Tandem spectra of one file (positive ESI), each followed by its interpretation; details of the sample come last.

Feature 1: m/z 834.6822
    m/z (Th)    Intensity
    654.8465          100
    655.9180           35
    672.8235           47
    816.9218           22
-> Composition C48H93NNaO8+; not identified further. This ion alone may not settle the call. RT 1472 s.

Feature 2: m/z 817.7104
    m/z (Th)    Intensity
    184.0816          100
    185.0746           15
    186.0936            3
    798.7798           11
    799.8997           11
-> Tentative composition C47H96N2O6P+. The selected precursor is its M+2 isotope peak. RT 1473 s.

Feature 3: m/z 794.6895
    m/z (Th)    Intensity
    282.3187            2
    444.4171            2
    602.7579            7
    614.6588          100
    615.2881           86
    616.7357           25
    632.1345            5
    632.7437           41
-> Tentative composition C48H92NO7+. This scan alone may not settle the call. Some main peaks are unassigned, so the spectrum may be mixed. RT 1474 s.

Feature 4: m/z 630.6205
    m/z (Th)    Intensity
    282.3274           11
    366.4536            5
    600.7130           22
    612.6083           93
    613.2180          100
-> Reads as inorganic or metal-containing ion. Estimated probability 0.80. RT 1474 s.

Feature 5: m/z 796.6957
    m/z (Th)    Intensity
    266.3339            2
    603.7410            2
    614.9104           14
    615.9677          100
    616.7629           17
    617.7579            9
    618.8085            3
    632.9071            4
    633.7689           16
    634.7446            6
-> Tentative composition C48H92NO7+. The selected precursor is its M+2 isotope peak. RT 1478 s.

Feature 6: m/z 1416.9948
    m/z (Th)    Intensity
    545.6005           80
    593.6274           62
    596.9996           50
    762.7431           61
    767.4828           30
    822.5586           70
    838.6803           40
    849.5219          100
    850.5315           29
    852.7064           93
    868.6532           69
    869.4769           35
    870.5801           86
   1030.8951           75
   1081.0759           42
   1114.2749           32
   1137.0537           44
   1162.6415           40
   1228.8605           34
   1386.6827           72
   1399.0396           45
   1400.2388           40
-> Tentative composition C77H144NO17P2+. Some main peaks are unassigned, so the spectrum may be mixed. RT 1482 s.

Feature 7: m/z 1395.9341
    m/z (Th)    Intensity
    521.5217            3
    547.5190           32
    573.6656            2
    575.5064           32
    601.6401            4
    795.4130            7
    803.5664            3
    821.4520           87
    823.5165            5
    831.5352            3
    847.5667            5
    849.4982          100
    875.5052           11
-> Tentative composition C75H138NaO17P2+. This scan alone may not settle the call. Some main peaks are unassigned, so the spectrum may be mixed. RT 1482 s.

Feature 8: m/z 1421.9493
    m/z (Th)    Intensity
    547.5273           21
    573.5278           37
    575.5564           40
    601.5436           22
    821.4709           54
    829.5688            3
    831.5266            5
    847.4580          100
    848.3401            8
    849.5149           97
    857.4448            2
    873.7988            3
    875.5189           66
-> Tentative composition C77H140NaO17P2+. This ion alone may not settle the call. Some main peaks are unassigned, so the spectrum may be mixed. RT 1483 s.

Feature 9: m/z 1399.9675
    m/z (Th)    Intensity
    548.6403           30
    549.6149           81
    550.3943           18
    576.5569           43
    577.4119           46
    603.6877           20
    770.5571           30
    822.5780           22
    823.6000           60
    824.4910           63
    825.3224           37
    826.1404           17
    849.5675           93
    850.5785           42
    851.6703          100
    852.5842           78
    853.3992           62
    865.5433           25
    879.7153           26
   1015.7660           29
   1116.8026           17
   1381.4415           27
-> Tentative composition C77H141O17P2+. This ion alone may not settle the call. Some main peaks are unassigned, so the spectrum may be mixed. RT 1484 s.

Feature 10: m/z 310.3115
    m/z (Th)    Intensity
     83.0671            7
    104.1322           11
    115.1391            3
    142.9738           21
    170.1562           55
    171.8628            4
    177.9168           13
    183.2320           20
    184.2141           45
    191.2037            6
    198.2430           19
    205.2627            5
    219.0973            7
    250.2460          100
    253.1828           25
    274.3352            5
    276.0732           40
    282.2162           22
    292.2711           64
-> Tentative composition C20H40NO+. This scan alone may not settle the call. Some main peaks are unassigned, so the spectrum may be mixed. RT 1486 s.

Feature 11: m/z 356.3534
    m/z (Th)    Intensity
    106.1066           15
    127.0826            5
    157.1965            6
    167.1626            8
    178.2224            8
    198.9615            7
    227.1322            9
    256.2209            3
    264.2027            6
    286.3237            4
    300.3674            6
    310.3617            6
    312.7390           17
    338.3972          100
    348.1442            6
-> Composition C22H46NO2+; not identified further. Some main peaks are unassigned, so the spectrum may be mixed. RT 1487 s.

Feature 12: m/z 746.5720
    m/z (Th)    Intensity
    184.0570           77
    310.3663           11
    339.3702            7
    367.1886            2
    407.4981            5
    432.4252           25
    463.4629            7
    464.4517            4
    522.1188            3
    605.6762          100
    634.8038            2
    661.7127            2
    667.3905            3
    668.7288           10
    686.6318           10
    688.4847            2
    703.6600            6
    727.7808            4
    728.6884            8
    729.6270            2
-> Tentative composition C41H81NO8P+. This scan alone may not settle the call. RT 1488 s.

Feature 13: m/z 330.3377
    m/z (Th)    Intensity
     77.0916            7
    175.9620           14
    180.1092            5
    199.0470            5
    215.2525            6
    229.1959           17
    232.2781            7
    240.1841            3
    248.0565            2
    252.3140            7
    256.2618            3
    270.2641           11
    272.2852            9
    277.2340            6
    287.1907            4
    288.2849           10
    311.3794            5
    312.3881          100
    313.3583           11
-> Composition C20H44NO2+; not identified further. Some main peaks are unassigned, so the spectrum may be mixed. RT 1489 s.

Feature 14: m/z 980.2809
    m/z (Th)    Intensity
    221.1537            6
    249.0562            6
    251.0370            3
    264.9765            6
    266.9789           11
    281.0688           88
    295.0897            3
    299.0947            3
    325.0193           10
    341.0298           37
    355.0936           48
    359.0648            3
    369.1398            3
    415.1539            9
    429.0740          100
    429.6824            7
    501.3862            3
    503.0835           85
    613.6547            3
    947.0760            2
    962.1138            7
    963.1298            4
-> Reads as siloxane background ion. This scan alone may not settle the call. Estimated probability 0.93. RT 1490 s.

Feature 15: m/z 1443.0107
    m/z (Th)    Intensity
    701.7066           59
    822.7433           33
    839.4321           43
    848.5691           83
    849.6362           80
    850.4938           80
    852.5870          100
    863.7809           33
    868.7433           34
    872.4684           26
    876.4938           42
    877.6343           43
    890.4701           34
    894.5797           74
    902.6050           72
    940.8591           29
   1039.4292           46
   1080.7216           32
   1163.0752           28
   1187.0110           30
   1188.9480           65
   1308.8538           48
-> Tentative composition C79H146NO17P2+. Some main peaks are unassigned, so the spectrum may be mixed. RT 1491 s.

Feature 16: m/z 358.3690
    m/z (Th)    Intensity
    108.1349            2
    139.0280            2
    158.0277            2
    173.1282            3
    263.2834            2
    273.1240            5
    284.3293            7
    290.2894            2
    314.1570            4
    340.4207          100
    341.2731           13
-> Tentative composition C22H48NO2+. Some main peaks are unassigned, so the spectrum may be mixed. RT 1492 s.

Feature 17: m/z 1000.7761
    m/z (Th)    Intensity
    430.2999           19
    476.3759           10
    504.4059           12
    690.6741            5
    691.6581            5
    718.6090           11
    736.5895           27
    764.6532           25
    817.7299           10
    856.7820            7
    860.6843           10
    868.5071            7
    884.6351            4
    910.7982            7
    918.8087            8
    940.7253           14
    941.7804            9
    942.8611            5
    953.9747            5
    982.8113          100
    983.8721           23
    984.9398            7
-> Tentative composition C60H107NO8P+. This scan alone may not settle the call. RT 1495 s.

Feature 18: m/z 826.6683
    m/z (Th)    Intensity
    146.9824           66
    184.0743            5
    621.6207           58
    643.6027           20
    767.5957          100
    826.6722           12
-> Likely formula C46H94NO7P ([M+Na]+, ion C46H94NNaO7P+). Class: Glycerophospholipids. Estimated probability 0.78. RT 1497 s.
Fragment ions: 826.6722 C46H94NNaO7P+ precursor | 767.5957 C43H85NaO7P+ (loss of C3H9N) | 621.6207 C41H81O3+ | 146.9824 C2H5NaO4P+

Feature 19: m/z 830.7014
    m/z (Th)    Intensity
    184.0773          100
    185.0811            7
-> Likely the lipid PC O-40:1 (C48H96NO7P, [M+H]+). This scan alone may not settle the call. Estimated probability 0.82. RT 1499 s.
Fragment ions: 184.0773 C12H10NO+

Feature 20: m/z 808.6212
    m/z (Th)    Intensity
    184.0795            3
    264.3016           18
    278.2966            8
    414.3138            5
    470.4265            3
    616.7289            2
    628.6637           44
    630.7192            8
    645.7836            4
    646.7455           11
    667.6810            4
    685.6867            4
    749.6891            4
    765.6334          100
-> Tentative composition C47H87NO7P+. This scan alone may not settle the call. Some main peaks are unassigned, so the spectrum may be mixed. RT 1500 s.

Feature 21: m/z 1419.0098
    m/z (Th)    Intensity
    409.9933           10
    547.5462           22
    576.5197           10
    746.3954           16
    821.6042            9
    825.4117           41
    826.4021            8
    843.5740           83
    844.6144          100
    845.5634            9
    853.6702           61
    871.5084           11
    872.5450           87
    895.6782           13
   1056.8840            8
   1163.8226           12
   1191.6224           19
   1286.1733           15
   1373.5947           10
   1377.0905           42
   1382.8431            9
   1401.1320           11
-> Tentative composition C77H146NO17P2+. Some main peaks are unassigned, so the spectrum may be mixed. RT 1501 s.

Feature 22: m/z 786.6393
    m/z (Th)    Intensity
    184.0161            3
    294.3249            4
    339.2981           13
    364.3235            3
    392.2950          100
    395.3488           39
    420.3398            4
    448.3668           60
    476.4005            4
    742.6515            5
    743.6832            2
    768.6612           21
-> Composition C45H89NO7P+; not identified further. This scan alone may not settle the call. RT 1502 s.

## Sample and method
Organism: Homo sapiens
Acquired on: LTQ Orbitrap Velos
Strain: HEK293T
Treatment: GFP plasmid
Material: cells
Time: 48 h
Data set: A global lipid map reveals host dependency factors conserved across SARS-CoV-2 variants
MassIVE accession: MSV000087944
